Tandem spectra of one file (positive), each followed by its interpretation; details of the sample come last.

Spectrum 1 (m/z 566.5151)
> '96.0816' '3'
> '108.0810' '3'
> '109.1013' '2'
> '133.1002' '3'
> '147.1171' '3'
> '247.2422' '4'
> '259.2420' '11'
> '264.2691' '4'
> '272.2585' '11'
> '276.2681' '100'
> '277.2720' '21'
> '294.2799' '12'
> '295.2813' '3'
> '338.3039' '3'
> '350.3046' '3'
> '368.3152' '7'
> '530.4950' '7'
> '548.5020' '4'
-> Probably Cer 35:2;O3, C35H67NO4, as [M+H]+. Estimated probability 0.81. Retention 652 s.
Annotated peaks: m/z 548.5020 C35H66NO3+; m/z 530.4950 C35H64NO2+; m/z 368.3152 C22H42NO3+; m/z 294.2799 C19H36NO+; m/z 276.2681 C19H34N+; m/z 272.2585 C16H34NO2+; m/z 264.2691 C18H34N+; m/z 259.2420 C19H31+

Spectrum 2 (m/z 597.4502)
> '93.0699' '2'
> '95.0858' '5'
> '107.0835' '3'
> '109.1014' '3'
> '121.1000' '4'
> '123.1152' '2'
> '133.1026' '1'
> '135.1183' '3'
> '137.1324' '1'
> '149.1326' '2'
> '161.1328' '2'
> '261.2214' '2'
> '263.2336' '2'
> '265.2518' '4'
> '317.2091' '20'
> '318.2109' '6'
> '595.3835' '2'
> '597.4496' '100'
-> Tentative composition C36H62NaO5+. Estimated probability 0.51. Retention 635 s.
Candidates for C36H62O5 [M+Na]+, with the chance of each: CCCCCC=CCC=CCCCCCCCC(=O)OOOC(=O)CCCCCCCC=CCC=CCCCCC (0.17); CCC=CCC=CCC(O)CCCCCCCCC(=O)OC(CC=CCC=CCC)CCCCCCCCC(=O)O (0.05); other (0.78)
Annotated peaks: m/z 597.4496 precursor; m/z 263.2336 C16H32NaO+; m/z 261.2214 C18H29O+; m/z 161.1328 C12H17+; m/z 149.1326 C11H17+; m/z 137.1324 C10H17+; m/z 109.1014 C8H13+; m/z 95.0858 C7H11+; m/z 93.0699 C7H9+

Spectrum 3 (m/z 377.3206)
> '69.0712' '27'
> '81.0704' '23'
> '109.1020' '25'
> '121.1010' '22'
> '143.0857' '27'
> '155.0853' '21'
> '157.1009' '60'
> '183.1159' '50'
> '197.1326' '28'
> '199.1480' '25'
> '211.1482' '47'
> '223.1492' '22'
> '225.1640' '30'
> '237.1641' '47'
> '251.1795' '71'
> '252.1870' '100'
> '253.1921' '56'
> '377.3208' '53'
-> Tentative composition C28H41+. Estimated probability 0.73. Retention 620 s.
Candidates, with the chance of each: CC(C)C(C)C=CC(C)C1CC=C2C3=C(CCC21C)C1(C)CCC(O)CC1=CC3 as [M+H-H2O]+ (0.08); CC(C)C(C)C=CC(C)C1CCC2C3=CC=C4C=CCCC4(C)C3=CCC21C as [M+H]+ (0.07); other (0.85)
Annotated peaks: m/z 377.3208 precursor; m/z 252.1870 C19H24+•; m/z 251.1795 C19H23+; m/z 237.1641 C18H21+; m/z 225.1640 C17H21+; m/z 223.1492 C17H19+; m/z 211.1482 C16H19+; m/z 199.1480 C15H19+; m/z 197.1326 C15H17+; m/z 183.1159 C14H15+; m/z 157.1009 C12H13+; m/z 155.0853 C12H11+; m/z 143.0857 C11H11+; m/z 121.1010 C9H13+; m/z 109.1020 C8H13+; m/z 81.0704 C6H9+

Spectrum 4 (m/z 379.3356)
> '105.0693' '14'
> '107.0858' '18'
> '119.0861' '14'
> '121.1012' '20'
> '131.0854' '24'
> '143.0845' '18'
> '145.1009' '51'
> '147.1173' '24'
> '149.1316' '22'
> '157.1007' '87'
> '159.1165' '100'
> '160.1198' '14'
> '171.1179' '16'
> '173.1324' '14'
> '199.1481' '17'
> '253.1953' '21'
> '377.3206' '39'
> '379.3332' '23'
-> Ion C28H43+, likely [M+H-2H2O]+ of C28H46O2; structure open. Likely class: Steroids and steroid derivatives. Estimated probability 0.76. Retention 637 s.
Annotated peaks: m/z 379.3332 precursor; m/z 253.1953 C19H25+; m/z 199.1481 C15H19+; m/z 173.1324 C13H17+; m/z 159.1165 C12H15+; m/z 157.1007 C12H13+; m/z 149.1316 C11H17+; m/z 147.1173 C11H15+; m/z 145.1009 C11H13+; m/z 143.0845 C11H11+; m/z 131.0854 C10H11+; m/z 121.1012 C9H13+; m/z 119.0861 C9H11+; m/z 107.0858 C8H11+; m/z 105.0693 C8H9+

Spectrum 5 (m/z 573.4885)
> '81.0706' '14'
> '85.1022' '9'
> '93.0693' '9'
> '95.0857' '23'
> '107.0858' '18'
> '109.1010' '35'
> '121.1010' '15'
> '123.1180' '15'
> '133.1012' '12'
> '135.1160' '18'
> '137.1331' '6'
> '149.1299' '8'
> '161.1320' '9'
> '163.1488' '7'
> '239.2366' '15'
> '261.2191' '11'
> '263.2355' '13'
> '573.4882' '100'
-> Tentative composition C37H65O4+. Estimated probability 0.55. Retention 559 s.
Annotated peaks: m/z 573.4882 precursor; m/z 263.2355 C18H31O+; m/z 239.2366 C16H31O+; m/z 163.1488 C12H19+; m/z 161.1320 C12H17+; m/z 137.1331 C10H17+; m/z 135.1160 C10H15+; m/z 133.1012 C10H13+; m/z 121.1010 C9H13+; m/z 109.1010 C8H13+; m/z 107.0858 C8H11+; m/z 95.0857 C7H11+; m/z 93.0693 C7H9+; m/z 85.1022 C6H13+; m/z 81.0706 C6H9+

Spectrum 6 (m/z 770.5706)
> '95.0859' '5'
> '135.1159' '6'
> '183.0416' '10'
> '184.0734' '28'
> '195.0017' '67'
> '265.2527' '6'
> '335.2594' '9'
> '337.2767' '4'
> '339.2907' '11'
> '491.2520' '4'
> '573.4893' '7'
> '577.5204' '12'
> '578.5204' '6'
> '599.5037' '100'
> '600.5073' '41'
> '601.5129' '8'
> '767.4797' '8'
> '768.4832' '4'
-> Tentative composition C43H81NO8P+. Retention 640 s.
Annotated peaks: m/z 599.5037 C39H67O4+; m/z 577.5204 C37H69O4+; m/z 573.4893 C37H65O4+; m/z 339.2907 C21H39O3+; m/z 335.2594 C21H35O3+; m/z 265.2527 C18H33O+; m/z 184.0734 C5H15NO4P+; m/z 183.0416 C5H12O5P+; m/z 135.1159 C10H15+; m/z 95.0859 C7H11+

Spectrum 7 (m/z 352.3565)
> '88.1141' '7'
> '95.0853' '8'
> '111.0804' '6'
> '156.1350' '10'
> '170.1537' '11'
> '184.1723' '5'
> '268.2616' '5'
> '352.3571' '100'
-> [M+H]+ of C23H45NO; a weak lead is amylamine-C18:1, CCCCCCCCC=CCCCCCCCC(=O)NCCCCC or something close to it. Retention 577 s.

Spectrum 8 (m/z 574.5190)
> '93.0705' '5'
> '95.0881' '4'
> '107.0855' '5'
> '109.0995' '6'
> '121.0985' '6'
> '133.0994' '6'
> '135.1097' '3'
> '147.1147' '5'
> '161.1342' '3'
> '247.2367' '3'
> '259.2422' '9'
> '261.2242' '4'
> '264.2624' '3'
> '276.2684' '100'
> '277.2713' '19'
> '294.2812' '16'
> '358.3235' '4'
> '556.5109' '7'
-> Probably Cer 37:4;O2, C37H67NO3, as [M+H]+. Estimated probability 0.90. Retention 651 s.
Annotated peaks: m/z 556.5109 C37H66NO2+; m/z 276.2684 C19H34N+; m/z 259.2422 C19H31+; m/z 107.0855 C8H11+; m/z 93.0705 C7H9+

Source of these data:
Species: Grifola frondosa
MS platform: maXis
Method: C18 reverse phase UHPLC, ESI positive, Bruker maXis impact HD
Extract: ethanol-water (19:1)
Food category: food_source_fungi
Material: Mushrooms_raw
Setting: solid material, frozen
Dataset: GFOP - Food - Beverage - Data set 1
Repository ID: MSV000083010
